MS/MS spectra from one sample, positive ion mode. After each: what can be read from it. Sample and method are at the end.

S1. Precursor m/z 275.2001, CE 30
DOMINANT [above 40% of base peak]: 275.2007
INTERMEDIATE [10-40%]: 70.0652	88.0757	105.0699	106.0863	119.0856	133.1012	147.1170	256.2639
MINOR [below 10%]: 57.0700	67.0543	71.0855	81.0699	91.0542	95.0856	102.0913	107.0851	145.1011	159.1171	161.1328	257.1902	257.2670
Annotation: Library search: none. Formula: undetermined. Losses from the precursor: H2O to 257.1902. Small ions: 161.1328 C12H17+, 159.1171 C12H15+, 147.1170 C11H15+, 145.1011 C11H13+, 133.1012 C10H13+, 119.0856 C9H11+, 107.0851 C8H11+, 105.0699 C8H9+, 95.0856 C7H11+, 91.0542 C7H7+, 81.0699 C6H9+, 71.0855 C5H11+, 70.0652 C4H8N+, 67.0543 C5H7+, 57.0700 C4H9+. Eluted at 220 s.

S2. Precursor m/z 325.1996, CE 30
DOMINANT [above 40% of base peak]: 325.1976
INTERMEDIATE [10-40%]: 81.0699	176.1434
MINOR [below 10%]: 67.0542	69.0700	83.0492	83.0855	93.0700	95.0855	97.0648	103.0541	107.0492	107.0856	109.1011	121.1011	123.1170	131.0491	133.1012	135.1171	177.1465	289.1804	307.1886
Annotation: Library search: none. Formula: undetermined. Losses from the precursor: H2O to 307.1886. Small ions: 135.1171 C10H15+, 133.1012 C10H13+, 123.1170 C9H15+, 121.1011 C9H13+, 109.1011 C8H13+, 107.0856 C8H11+, 107.0492 C7H7O+, 103.0541 C8H7+, 97.0648 C6H9O+, 95.0855 C7H11+, 93.0700 C7H9+, 83.0855 C6H11+, 83.0492 C5H7O+, 81.0699 C6H9+, 69.0700 C5H9+, 67.0542 C5H7+. Eluted at 221 s.

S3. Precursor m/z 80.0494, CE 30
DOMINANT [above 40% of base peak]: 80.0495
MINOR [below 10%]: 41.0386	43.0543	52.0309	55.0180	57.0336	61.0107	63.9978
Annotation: Best ion formula, uncertain: C5H6N+. Eluted at 223 s.

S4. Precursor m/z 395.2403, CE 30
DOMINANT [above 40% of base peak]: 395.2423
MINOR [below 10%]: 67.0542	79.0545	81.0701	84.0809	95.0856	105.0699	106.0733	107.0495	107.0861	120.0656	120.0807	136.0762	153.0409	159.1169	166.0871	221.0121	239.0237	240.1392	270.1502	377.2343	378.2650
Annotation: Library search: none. Formula: undetermined. Small ions: 159.1169 C12H15+, 136.0762 C8H10NO+, 120.0807 C8H10N+, 120.0656 C4H10NO3+, 107.0861 C8H11+, 107.0495 C7H7O+, 105.0699 C8H9+, 95.0856 C7H11+, 84.0809 C5H10N+, 81.0701 C6H9+, 79.0545 C6H7+, 67.0542 C5H7+. Eluted at 221 s.

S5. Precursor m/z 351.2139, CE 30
DOMINANT [above 40% of base peak]: 351.2146 [C18H32NaO5+ (precursor)]
MINOR [below 10%]: 81.0695 [C6H9+]	93.0703 [C7H9+]	107.0858 [C8H11+]	177.0543	263.1620 [C14H24NaO3+]	293.1727 [C15H26NaO4+]	311.1877	333.2040 [C18H30NaO4+]	334.2006
Annotation: Best ion formula, uncertain: C18H32NaO5+. (p = 0.65). Eluted at 221 s.
Chance of each structure for C18H32O5 [M+Na]+: CCCCCC1CCCCCC(O)CC(O)C(O)C=CC(=O)O1 (17%) | something else (83%)

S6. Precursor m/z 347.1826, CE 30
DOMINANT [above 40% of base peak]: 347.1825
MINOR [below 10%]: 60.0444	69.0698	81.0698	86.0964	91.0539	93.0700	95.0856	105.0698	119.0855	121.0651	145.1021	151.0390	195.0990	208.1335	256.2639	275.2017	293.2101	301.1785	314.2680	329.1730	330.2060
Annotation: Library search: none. Formula: undetermined. Losses from the precursor: H2O to 329.1730, CH2O2 to 301.1785. Small ions: 121.0651 C8H9O+, 119.0855 C9H11+, 105.0698 C8H9+, 95.0856 C7H11+, 93.0700 C7H9+, 91.0539 C7H7+, 86.0964 C5H12N+, 81.0698 C6H9+, 69.0698 C5H9+, 60.0444 C2H6NO+. Eluted at 219 s.

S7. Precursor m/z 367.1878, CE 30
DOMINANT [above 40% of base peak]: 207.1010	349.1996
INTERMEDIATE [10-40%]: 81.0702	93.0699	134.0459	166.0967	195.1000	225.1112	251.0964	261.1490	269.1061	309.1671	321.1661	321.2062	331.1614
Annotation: Composition C18H32KO5+; not identified further. This ion alone may not settle the call. Eluted at 222 s.

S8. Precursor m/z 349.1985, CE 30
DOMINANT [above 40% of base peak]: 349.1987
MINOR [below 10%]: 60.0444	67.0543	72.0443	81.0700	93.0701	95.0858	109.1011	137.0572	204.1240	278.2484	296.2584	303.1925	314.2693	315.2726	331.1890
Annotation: Composition C18H30NaO5+; not identified further. A better scan would help confirm this. Eluted at 225 s.

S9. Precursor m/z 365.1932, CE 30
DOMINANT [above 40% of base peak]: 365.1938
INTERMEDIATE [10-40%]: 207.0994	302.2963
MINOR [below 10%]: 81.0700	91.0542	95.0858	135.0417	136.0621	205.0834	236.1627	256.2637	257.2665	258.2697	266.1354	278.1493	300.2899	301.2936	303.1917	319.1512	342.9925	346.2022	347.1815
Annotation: C18H30NaO6+; most likely C18H30O6 as [M+Na]+. No structure assigned. The spectrum may be mixed. Eluted at 221 s.

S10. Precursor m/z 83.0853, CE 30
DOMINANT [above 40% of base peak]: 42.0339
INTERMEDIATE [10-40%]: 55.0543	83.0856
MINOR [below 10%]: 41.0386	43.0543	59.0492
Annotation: Composition C6H11+; not identified further. Some main peaks are unassigned, so the spectrum may be mixed. Eluted at 221 s.

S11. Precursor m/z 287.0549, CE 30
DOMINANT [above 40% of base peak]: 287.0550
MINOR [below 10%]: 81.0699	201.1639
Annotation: Best ion formula, uncertain: C15H11O6+. This ion alone may not settle the call. Eluted at 218 s.

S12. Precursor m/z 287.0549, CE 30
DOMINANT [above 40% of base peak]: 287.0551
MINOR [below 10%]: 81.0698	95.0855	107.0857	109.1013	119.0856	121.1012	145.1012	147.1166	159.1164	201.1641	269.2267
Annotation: Best ion formula, uncertain: C15H11O6+. This ion alone may not settle the call. Eluted at 224 s.

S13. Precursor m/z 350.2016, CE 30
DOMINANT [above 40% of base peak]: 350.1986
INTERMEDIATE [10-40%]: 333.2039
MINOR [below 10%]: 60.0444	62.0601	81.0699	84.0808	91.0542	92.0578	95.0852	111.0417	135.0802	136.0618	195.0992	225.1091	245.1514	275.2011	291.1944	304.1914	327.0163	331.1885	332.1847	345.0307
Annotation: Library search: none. Formula: undetermined. Small ions: 136.0618 C5H6N5+, 135.0802 C9H11O+, 95.0852 C7H11+, 91.0542 C7H7+, 84.0808 C5H10N+, 81.0699 C6H9+, 62.0601 C2H8NO+, 60.0444 C2H6NO+. Eluted at 219 s.

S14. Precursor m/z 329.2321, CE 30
DOMINANT [above 40% of base peak]: 60.0444	81.0698 [C6H9+]	95.0854 [C7H11+]	107.0855 [C8H11+]	275.2003 [C18H27O2+]	293.2105 [C18H29O3+]	312.2531
INTERMEDIATE [10-40%]: 67.0542 [C5H7+]	69.0699 [C5H9+]	79.0541 [C6H7+]	83.0856 [C6H11+]	93.0697 [C7H9+]	97.1012 [C7H13+]	109.1012 [C8H13+]	121.1012 [C9H13+]	125.0961 [C8H13O+]	133.1014 [C10H13+]	149.1325 [C11H17+]	159.1168 [C12H15+]	195.1380 [C12H19O2+]	276.2011	294.2451
Annotation: Best ion formula, uncertain: C18H33O5+. (p = 0.79). Eluted at 222 s.

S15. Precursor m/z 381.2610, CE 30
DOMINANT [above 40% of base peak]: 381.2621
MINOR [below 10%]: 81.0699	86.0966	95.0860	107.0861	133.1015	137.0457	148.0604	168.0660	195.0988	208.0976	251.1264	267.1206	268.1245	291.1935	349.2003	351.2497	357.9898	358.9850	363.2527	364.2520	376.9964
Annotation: Composition C20H38NaO5+; not identified further. A better scan would help confirm this. The spectrum may be mixed. Eluted at 220 s.

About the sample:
Organism: Medicago sativa (alfalfa silage)
MS platform: Thermo Orbitrap Exploris 120
Run details: treatment: no inoculation (water spray control); material: alfalfa silage; method: positive mode; chromatography: Reversed phase; Phenomenex Kinetex HILIC (50 x 2.1 mm, 2.6 μm); factor: No inoculation
Title: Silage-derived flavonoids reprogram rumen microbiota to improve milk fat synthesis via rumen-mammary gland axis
